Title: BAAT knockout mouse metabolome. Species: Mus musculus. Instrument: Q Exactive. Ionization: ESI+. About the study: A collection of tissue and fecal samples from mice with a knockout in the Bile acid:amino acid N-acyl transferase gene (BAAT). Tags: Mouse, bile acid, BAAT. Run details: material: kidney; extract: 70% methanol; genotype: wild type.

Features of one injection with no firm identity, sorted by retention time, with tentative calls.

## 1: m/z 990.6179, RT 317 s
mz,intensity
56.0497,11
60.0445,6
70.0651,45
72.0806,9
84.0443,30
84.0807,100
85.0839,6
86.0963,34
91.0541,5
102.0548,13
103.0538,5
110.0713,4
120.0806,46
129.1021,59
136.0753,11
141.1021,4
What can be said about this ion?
By mass alone: 136.0753 C8H10NO+, 129.1021 C6H13N2O+, 120.0806 C8H10N+, 102.0548 C4H8NO2+, 86.0963 C5H12N+, 84.0807 C5H10N+, 84.0443 C4H6NO+, 72.0806 C4H10N+, 70.0651 C4H8N+, 60.0445 C2H6NO+, 56.0497 C3H6N+. Commonly read as 120.0806 (phenylalanine immonium), 86.0963 (leucine or isoleucine immonium), 84.0807 (lysine or pipecolate immonium), though other structures fit.

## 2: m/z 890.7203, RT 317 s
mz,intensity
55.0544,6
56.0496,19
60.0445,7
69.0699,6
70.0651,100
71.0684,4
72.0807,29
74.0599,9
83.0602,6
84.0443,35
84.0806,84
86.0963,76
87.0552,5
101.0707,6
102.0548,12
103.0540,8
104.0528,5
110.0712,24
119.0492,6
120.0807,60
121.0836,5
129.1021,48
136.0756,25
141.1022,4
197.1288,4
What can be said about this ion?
By mass alone: 136.0756 C8H10NO+, 129.1021 C6H13N2O+, 120.0807 C8H10N+, 110.0712 C5H8N3+, 103.0540 C8H7+, 102.0548 C4H8NO2+, 101.0707 C4H9N2O+, 87.0552 C3H7N2O+, 86.0963 C5H12N+, 84.0806 C5H10N+, 84.0443 C4H6NO+, 83.0602 C4H7N2+, 74.0599 C3H8NO+, 72.0807 C4H10N+, 70.0651 C4H8N+, 69.0699 C5H9+, 60.0445 C2H6NO+, 56.0496 C3H6N+, 55.0544 C4H7+. Commonly read as 136.0756 (tyrosine immonium), 120.0807 (phenylalanine immonium), 110.0712 (histidine immonium), though other structures fit.

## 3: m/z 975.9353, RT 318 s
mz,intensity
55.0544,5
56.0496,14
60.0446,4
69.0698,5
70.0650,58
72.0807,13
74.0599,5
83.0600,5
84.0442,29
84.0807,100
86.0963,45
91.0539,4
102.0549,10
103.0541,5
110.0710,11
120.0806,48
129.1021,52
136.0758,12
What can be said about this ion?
By mass alone: 136.0758 C8H10NO+, 129.1021 C6H13N2O+, 120.0806 C8H10N+, 110.0710 C5H8N3+, 102.0549 C4H8NO2+, 86.0963 C5H12N+, 84.0807 C5H10N+, 84.0442 C4H6NO+, 72.0807 C4H10N+, 70.0650 C4H8N+, 56.0496 C3H6N+. Commonly read as 120.0806 (phenylalanine immonium), 86.0963 (leucine or isoleucine immonium), 84.0807 (lysine or pipecolate immonium), though other structures fit.

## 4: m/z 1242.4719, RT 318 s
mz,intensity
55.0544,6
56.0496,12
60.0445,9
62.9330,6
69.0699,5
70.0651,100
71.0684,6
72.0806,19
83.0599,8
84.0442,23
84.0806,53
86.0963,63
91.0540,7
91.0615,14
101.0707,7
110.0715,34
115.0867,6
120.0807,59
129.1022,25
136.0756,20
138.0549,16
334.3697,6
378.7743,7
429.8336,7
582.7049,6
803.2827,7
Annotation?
By mass alone: 138.0549 C7H8NO2+, 136.0756 C8H10NO+, 129.1022 C6H13N2O+, 120.0807 C8H10N+, 115.0867 C5H11N2O+, 110.0715 C5H8N3+, 101.0707 C4H9N2O+, 91.0540 C7H7+, 86.0963 C5H12N+, 84.0806 C5H10N+, 84.0442 C4H6NO+, 83.0599 C4H7N2+, 72.0806 C4H10N+, 70.0651 C4H8N+, 69.0699 C5H9+, 60.0445 C2H6NO+, 56.0496 C3H6N+, 55.0544 C4H7+. Commonly read as 136.0756 (tyrosine immonium), 120.0807 (phenylalanine immonium), 110.0715 (histidine immonium), though other structures fit.

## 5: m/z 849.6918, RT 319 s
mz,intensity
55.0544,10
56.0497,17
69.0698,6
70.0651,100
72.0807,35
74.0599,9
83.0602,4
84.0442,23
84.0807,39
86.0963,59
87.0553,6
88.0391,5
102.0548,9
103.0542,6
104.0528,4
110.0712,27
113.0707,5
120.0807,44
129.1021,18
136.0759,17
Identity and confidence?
By mass alone: 136.0759 C8H10NO+, 129.1021 C6H13N2O+, 120.0807 C8H10N+, 110.0712 C5H8N3+, 103.0542 C8H7+, 102.0548 C4H8NO2+, 87.0553 C3H7N2O+, 86.0963 C5H12N+, 84.0807 C5H10N+, 84.0442 C4H6NO+, 74.0599 C3H8NO+, 72.0807 C4H10N+, 70.0651 C4H8N+, 69.0698 C5H9+, 56.0497 C3H6N+, 55.0544 C4H7+. Commonly read as 136.0759 (tyrosine immonium), 120.0807 (phenylalanine immonium), 110.0712 (histidine immonium), though other structures fit.

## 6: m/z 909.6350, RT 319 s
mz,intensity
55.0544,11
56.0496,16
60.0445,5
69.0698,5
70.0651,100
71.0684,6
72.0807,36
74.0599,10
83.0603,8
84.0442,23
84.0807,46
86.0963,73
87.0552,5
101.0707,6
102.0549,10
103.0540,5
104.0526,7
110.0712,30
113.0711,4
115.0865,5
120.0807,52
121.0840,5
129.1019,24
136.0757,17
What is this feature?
By mass alone: 136.0757 C8H10NO+, 129.1019 C6H13N2O+, 120.0807 C8H10N+, 110.0712 C5H8N3+, 103.0540 C8H7+, 102.0549 C4H8NO2+, 101.0707 C4H9N2O+, 86.0963 C5H12N+, 84.0807 C5H10N+, 84.0442 C4H6NO+, 83.0603 C4H7N2+, 74.0599 C3H8NO+, 72.0807 C4H10N+, 70.0651 C4H8N+, 60.0445 C2H6NO+, 56.0496 C3H6N+, 55.0544 C4H7+. Commonly read as 136.0757 (tyrosine immonium), 120.0807 (phenylalanine immonium), 110.0712 (histidine immonium), though other structures fit.

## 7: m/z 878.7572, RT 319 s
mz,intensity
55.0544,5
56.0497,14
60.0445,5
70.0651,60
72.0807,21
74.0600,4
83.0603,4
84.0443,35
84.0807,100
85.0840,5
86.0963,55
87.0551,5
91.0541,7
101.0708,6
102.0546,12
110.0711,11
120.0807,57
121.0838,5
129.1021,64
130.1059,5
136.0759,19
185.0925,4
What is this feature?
By mass alone: 136.0759 C8H10NO+, 129.1021 C6H13N2O+, 120.0807 C8H10N+, 110.0711 C5H8N3+, 102.0546 C4H8NO2+, 101.0708 C4H9N2O+, 91.0541 C7H7+, 86.0963 C5H12N+, 84.0807 C5H10N+, 84.0443 C4H6NO+, 72.0807 C4H10N+, 70.0651 C4H8N+, 60.0445 C2H6NO+, 56.0497 C3H6N+. Commonly read as 136.0759 (tyrosine immonium), 120.0807 (phenylalanine immonium), 86.0963 (leucine or isoleucine immonium), though other structures fit.

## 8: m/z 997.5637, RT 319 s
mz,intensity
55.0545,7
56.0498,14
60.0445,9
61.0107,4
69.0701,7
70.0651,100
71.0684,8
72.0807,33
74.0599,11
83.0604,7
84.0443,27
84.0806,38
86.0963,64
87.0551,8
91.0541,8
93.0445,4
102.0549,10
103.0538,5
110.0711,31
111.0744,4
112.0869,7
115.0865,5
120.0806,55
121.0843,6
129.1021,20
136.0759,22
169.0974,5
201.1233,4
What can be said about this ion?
By mass alone: 169.0974 C8H13N2O2+, 136.0759 C8H10NO+, 129.1021 C6H13N2O+, 120.0806 C8H10N+, 112.0869 C5H10N3+, 110.0711 C5H8N3+, 102.0549 C4H8NO2+, 91.0541 C7H7+, 87.0551 C3H7N2O+, 86.0963 C5H12N+, 84.0806 C5H10N+, 84.0443 C4H6NO+, 83.0604 C4H7N2+, 74.0599 C3H8NO+, 72.0807 C4H10N+, 70.0651 C4H8N+, 69.0701 C5H9+, 60.0445 C2H6NO+, 56.0498 C3H6N+, 55.0545 C4H7+. Commonly read as 136.0759 (tyrosine immonium), 120.0806 (phenylalanine immonium), 110.0711 (histidine immonium), though other structures fit.

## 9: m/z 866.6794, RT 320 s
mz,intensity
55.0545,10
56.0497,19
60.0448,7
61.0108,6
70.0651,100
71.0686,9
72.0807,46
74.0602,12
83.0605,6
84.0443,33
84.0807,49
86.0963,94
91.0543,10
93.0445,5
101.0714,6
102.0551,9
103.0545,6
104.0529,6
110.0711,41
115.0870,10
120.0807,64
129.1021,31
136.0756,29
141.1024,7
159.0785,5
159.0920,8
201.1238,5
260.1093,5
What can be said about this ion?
By mass alone: 159.0920 C10H11N2+, 141.1024 C7H13N2O+, 136.0756 C8H10NO+, 129.1021 C6H13N2O+, 120.0807 C8H10N+, 115.0870 C5H11N2O+, 110.0711 C5H8N3+, 103.0545 C8H7+, 102.0551 C4H8NO2+, 101.0714 C4H9N2O+, 93.0445 C5H5N2+, 91.0543 C7H7+, 86.0963 C5H12N+, 84.0807 C5H10N+, 84.0443 C4H6NO+, 83.0605 C4H7N2+, 74.0602 C3H8NO+, 72.0807 C4H10N+, 70.0651 C4H8N+, 60.0448 C2H6NO+, 56.0497 C3H6N+, 55.0545 C4H7+. Commonly read as 136.0756 (tyrosine immonium), 120.0807 (phenylalanine immonium), 110.0711 (histidine immonium), though other structures fit.

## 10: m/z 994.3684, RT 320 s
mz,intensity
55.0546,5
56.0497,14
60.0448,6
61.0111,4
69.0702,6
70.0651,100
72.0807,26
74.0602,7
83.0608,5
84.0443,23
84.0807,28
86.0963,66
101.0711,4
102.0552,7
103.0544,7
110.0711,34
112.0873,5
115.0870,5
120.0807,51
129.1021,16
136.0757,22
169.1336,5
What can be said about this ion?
By mass alone: 136.0757 C8H10NO+, 129.1021 C6H13N2O+, 120.0807 C8H10N+, 110.0711 C5H8N3+, 103.0544 C8H7+, 102.0552 C4H8NO2+, 86.0963 C5H12N+, 84.0807 C5H10N+, 84.0443 C4H6NO+, 83.0608 C4H7N2+, 74.0602 C3H8NO+, 72.0807 C4H10N+, 70.0651 C4H8N+, 69.0702 C5H9+, 60.0448 C2H6NO+, 56.0497 C3H6N+. Commonly read as 136.0757 (tyrosine immonium), 120.0807 (phenylalanine immonium), 110.0711 (histidine immonium), though other structures fit.

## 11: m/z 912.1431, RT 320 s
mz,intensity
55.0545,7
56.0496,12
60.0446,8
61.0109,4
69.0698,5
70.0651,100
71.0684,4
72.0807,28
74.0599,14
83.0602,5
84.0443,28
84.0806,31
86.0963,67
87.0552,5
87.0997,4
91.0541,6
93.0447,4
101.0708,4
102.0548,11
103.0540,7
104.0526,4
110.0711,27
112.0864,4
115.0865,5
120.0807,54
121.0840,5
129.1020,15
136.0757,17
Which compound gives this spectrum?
By mass alone: 136.0757 C8H10NO+, 129.1020 C6H13N2O+, 120.0807 C8H10N+, 115.0865 C5H11N2O+, 110.0711 C5H8N3+, 103.0540 C8H7+, 102.0548 C4H8NO2+, 91.0541 C7H7+, 87.0552 C3H7N2O+, 86.0963 C5H12N+, 84.0806 C5H10N+, 84.0443 C4H6NO+, 74.0599 C3H8NO+, 72.0807 C4H10N+, 70.0651 C4H8N+, 60.0446 C2H6NO+, 56.0496 C3H6N+, 55.0545 C4H7+. Commonly read as 136.0757 (tyrosine immonium), 120.0807 (phenylalanine immonium), 110.0711 (histidine immonium), though other structures fit.

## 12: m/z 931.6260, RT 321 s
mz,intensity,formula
55.0544,10,C4H7+
56.0497,15,C3H6N+
69.0699,6,C5H9+
70.0651,100,C4H8N+
71.0683,5,
72.0807,38,C4H10N+
74.0599,7,C3H8NO+
83.0603,6,C4H7N2+
84.0443,20,C4H6NO+
84.0807,57,C5H10N+
85.0839,4,
86.0963,57,C5H12N+
87.0551,5,C3H7N2O+
91.0543,4,C7H7+
91.0621,7,
101.0709,8,C4H9N2O+
102.0548,8,C4H8NO2+
110.0712,38,
112.0870,4,
113.0705,4,C5H9N2O+
120.0807,40,C8H10N+
121.0842,4,
129.1021,26,C6H13N2O+
136.0752,11,C8H10NO+
141.1026,4,C7H13N2O+
155.0816,5,C7H11N2O2+
What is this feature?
[2M+H]+ of C26H43NO6; best candidate, uncertain: glycocholic acid, CC(CCC(=O)NCC(=O)O)C1CCC2C3C(O)CC4CC(O)CCC4(C)C3CC(O)C12C. Another ion of the same compound would help confirm this. Estimated probability 0.56.

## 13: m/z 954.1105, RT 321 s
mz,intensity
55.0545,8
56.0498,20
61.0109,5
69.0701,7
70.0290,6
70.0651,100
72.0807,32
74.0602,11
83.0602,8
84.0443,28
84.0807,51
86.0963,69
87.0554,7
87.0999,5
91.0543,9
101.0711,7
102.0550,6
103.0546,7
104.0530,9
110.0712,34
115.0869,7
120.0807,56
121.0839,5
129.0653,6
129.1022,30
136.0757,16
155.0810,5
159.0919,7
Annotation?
By mass alone: 159.0919 C10H11N2+, 155.0810 C7H11N2O2+, 136.0757 C8H10NO+, 129.1022 C6H13N2O+, 129.0653 C5H9N2O2+, 120.0807 C8H10N+, 115.0869 C5H11N2O+, 110.0712 C5H8N3+, 103.0546 C8H7+, 102.0550 C4H8NO2+, 101.0711 C4H9N2O+, 91.0543 C7H7+, 87.0554 C3H7N2O+, 86.0963 C5H12N+, 84.0807 C5H10N+, 84.0443 C4H6NO+, 83.0602 C4H7N2+, 74.0602 C3H8NO+, 72.0807 C4H10N+, 70.0651 C4H8N+, 70.0290 C3H4NO+, 69.0701 C5H9+, 56.0498 C3H6N+, 55.0545 C4H7+. Commonly read as 136.0757 (tyrosine immonium), 120.0807 (phenylalanine immonium), 110.0712 (histidine immonium), though other structures fit.

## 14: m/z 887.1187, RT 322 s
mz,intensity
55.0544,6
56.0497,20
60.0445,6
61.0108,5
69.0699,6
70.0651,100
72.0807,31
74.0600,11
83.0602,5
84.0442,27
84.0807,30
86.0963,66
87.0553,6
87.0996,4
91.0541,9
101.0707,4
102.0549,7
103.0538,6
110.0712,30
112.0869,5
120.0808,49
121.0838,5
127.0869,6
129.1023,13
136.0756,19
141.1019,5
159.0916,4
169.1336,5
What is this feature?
By mass alone: 136.0756 C8H10NO+, 129.1023 C6H13N2O+, 127.0869 C6H11N2O+, 120.0808 C8H10N+, 112.0869 C5H10N3+, 110.0712 C5H8N3+, 103.0538 C8H7+, 102.0549 C4H8NO2+, 91.0541 C7H7+, 87.0553 C3H7N2O+, 86.0963 C5H12N+, 84.0807 C5H10N+, 84.0442 C4H6NO+, 83.0602 C4H7N2+, 74.0600 C3H8NO+, 72.0807 C4H10N+, 70.0651 C4H8N+, 69.0699 C5H9+, 60.0445 C2H6NO+, 56.0497 C3H6N+, 55.0544 C4H7+. Commonly read as 136.0756 (tyrosine immonium), 120.0808 (phenylalanine immonium), 110.0712 (histidine immonium), though other structures fit.

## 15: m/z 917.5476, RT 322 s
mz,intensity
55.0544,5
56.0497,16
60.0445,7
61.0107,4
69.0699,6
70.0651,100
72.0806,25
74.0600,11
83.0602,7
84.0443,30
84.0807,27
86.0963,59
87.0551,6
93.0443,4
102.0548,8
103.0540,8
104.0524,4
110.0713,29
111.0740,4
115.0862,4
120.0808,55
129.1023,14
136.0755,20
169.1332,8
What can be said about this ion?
By mass alone: 169.1332 C9H17N2O+, 136.0755 C8H10NO+, 129.1023 C6H13N2O+, 120.0808 C8H10N+, 110.0713 C5H8N3+, 103.0540 C8H7+, 102.0548 C4H8NO2+, 87.0551 C3H7N2O+, 86.0963 C5H12N+, 84.0807 C5H10N+, 84.0443 C4H6NO+, 83.0602 C4H7N2+, 74.0600 C3H8NO+, 72.0806 C4H10N+, 70.0651 C4H8N+, 69.0699 C5H9+, 60.0445 C2H6NO+, 56.0497 C3H6N+, 55.0544 C4H7+. Commonly read as 136.0755 (tyrosine immonium), 120.0808 (phenylalanine immonium), 110.0713 (histidine immonium), though other structures fit.

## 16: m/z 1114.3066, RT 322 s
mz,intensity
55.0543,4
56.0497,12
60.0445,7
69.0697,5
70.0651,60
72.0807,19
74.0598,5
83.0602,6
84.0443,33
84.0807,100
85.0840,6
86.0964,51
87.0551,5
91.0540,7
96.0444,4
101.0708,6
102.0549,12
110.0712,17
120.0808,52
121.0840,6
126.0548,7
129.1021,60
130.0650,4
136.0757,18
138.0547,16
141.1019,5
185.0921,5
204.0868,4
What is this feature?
By mass alone: 138.0547 C7H8NO2+, 136.0757 C8H10NO+, 129.1021 C6H13N2O+, 126.0548 C6H8NO2+, 120.0808 C8H10N+, 110.0712 C5H8N3+, 102.0549 C4H8NO2+, 101.0708 C4H9N2O+, 91.0540 C7H7+, 86.0964 C5H12N+, 84.0807 C5H10N+, 84.0443 C4H6NO+, 83.0602 C4H7N2+, 72.0807 C4H10N+, 70.0651 C4H8N+, 60.0445 C2H6NO+, 56.0497 C3H6N+. Commonly read as 136.0757 (tyrosine immonium), 120.0808 (phenylalanine immonium), 110.0712 (histidine immonium), though other structures fit.

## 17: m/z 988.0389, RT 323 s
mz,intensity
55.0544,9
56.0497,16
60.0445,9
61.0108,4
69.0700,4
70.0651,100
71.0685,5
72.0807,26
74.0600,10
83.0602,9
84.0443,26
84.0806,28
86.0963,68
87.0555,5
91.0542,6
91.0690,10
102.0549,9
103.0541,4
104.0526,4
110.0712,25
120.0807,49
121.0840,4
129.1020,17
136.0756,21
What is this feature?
By mass alone: 136.0756 C8H10NO+, 129.1020 C6H13N2O+, 120.0807 C8H10N+, 110.0712 C5H8N3+, 102.0549 C4H8NO2+, 91.0542 C7H7+, 87.0555 C3H7N2O+, 86.0963 C5H12N+, 84.0806 C5H10N+, 84.0443 C4H6NO+, 83.0602 C4H7N2+, 74.0600 C3H8NO+, 72.0807 C4H10N+, 70.0651 C4H8N+, 60.0445 C2H6NO+, 56.0497 C3H6N+, 55.0544 C4H7+. Commonly read as 136.0756 (tyrosine immonium), 120.0807 (phenylalanine immonium), 110.0712 (histidine immonium), though other structures fit.

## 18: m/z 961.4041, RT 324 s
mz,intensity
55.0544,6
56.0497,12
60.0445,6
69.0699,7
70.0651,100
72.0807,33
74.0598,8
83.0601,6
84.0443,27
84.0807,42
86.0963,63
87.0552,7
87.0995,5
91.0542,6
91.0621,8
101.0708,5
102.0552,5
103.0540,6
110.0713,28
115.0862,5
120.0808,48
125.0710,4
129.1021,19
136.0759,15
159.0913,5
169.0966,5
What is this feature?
By mass alone: 159.0913 C10H11N2+, 136.0759 C8H10NO+, 129.1021 C6H13N2O+, 120.0808 C8H10N+, 110.0713 C5H8N3+, 103.0540 C8H7+, 102.0552 C4H8NO2+, 91.0542 C7H7+, 87.0552 C3H7N2O+, 86.0963 C5H12N+, 84.0807 C5H10N+, 84.0443 C4H6NO+, 83.0601 C4H7N2+, 74.0598 C3H8NO+, 72.0807 C4H10N+, 70.0651 C4H8N+, 69.0699 C5H9+, 60.0445 C2H6NO+, 56.0497 C3H6N+, 55.0544 C4H7+. Commonly read as 136.0759 (tyrosine immonium), 120.0808 (phenylalanine immonium), 110.0713 (histidine immonium), though other structures fit.

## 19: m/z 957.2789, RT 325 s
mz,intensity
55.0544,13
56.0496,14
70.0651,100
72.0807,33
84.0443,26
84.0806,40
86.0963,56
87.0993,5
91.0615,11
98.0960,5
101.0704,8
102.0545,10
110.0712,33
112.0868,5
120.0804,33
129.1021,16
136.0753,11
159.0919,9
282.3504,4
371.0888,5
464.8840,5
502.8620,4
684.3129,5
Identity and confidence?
By mass alone: 159.0919 C10H11N2+, 136.0753 C8H10NO+, 129.1021 C6H13N2O+, 120.0804 C8H10N+, 110.0712 C5H8N3+, 102.0545 C4H8NO2+, 101.0704 C4H9N2O+, 86.0963 C5H12N+, 84.0806 C5H10N+, 84.0443 C4H6NO+, 72.0807 C4H10N+, 70.0651 C4H8N+, 56.0496 C3H6N+, 55.0544 C4H7+. Commonly read as 120.0804 (phenylalanine immonium), 110.0712 (histidine immonium), 86.0963 (leucine or isoleucine immonium), though other structures fit.
